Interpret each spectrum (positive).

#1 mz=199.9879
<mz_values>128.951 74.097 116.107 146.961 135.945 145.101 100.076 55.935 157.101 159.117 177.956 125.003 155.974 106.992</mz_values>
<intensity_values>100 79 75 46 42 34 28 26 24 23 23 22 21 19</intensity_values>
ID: Likely iron adduct ion: FeC5H8N2O3+. Eluted at 204 s.

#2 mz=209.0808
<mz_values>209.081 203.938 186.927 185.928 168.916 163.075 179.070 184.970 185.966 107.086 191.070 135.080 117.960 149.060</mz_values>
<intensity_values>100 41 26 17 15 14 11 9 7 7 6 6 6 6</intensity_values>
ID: By mass alone: 107.086 C8H11+. Eluted at 203 s.

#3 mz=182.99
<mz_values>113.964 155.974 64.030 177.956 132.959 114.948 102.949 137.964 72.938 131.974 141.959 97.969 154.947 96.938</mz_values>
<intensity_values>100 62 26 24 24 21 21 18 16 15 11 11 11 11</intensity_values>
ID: Reads as inorganic or metal-containing ion. Eluted at 203 s.

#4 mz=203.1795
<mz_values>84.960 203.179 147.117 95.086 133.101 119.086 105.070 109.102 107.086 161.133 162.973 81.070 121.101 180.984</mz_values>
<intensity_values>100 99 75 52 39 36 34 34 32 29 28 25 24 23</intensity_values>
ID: By mass alone: 119.086 C9H11+, 109.102 C8H13+, 107.086 C8H11+, 105.070 C8H9+, 95.086 C7H11+, 81.070 C6H9+. Eluted at 201 s.

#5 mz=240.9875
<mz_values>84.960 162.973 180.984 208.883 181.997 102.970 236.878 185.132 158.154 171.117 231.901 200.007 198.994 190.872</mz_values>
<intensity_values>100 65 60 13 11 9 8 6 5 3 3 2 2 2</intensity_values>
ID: Reads as inorganic or metal-containing ion. Eluted at 203 s.

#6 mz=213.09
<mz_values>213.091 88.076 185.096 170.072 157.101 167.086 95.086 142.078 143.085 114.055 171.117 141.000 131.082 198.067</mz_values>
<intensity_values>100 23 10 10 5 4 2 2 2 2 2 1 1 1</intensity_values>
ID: By mass alone: 157.101 C12H13+, 143.085 C11H11+, 95.086 C7H11+, 88.076 C4H10NO+. Eluted at 204 s.

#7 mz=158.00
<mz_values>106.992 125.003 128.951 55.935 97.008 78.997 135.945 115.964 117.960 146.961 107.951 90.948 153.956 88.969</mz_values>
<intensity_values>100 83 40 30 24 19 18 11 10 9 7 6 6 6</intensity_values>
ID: Reads as inorganic or metal-containing ion. Eluted at 204 s.

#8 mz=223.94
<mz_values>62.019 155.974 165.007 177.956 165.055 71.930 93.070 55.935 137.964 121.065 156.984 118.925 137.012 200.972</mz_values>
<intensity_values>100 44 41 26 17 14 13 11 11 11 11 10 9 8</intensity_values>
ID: Unassigned. Eluted at 202 s.

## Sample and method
Sample origin: Euphorbiaceae
Acquired on: Q-Exactive Plus
Study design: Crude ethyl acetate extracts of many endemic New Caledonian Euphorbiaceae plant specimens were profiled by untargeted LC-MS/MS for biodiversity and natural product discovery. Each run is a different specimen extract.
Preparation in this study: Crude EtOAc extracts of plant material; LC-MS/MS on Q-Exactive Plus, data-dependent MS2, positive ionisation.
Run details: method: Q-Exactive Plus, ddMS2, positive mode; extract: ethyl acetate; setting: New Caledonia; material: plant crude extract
Study: New Caledonian Euphorbiaceae part2
Accession: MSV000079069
